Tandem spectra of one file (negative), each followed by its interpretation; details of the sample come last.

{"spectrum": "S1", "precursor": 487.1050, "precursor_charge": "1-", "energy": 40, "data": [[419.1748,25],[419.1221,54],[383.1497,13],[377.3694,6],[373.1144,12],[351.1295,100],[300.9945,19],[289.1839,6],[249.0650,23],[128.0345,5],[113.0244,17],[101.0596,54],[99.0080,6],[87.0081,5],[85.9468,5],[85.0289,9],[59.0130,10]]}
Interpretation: No confident match or formula. RT = 330 s

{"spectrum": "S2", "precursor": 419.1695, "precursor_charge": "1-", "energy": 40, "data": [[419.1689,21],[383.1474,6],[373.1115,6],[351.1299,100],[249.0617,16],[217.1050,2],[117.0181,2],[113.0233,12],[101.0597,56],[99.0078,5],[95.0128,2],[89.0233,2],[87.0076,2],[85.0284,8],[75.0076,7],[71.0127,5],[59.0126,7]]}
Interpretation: The ion is C20H28NaO8-. This ion alone may not settle the call. The spectrum may be mixed. RT = 330 s

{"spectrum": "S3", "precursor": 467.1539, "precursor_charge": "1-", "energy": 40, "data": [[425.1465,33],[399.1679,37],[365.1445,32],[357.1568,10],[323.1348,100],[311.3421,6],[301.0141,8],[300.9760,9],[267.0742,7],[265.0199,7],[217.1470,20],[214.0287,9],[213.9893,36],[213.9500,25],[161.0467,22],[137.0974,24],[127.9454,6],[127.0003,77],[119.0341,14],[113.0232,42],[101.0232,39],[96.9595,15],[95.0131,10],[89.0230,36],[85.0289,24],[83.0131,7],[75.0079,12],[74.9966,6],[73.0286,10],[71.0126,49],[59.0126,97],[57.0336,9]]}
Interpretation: Ion formula probably C20H28NaO11-. This ion alone may not settle the call. (p = 0.88) The spectrum may be mixed. RT = 330 s

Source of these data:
Organism: Triticum aestivum
Acquired on: Thermo Q Exactive HF-X Orbitrap
Preparation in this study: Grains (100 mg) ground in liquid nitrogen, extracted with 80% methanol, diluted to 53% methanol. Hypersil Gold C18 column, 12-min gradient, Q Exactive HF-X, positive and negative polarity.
Extract: 80% methanol
Strain: Zhengmai 7698
Method: negative polarity, C18
Material: grain
Sample metadata: chromatography: Reversed phase; Thermo Hypersil GOLD C18 (100 x 2.1mm, 1.9um)
Dataset: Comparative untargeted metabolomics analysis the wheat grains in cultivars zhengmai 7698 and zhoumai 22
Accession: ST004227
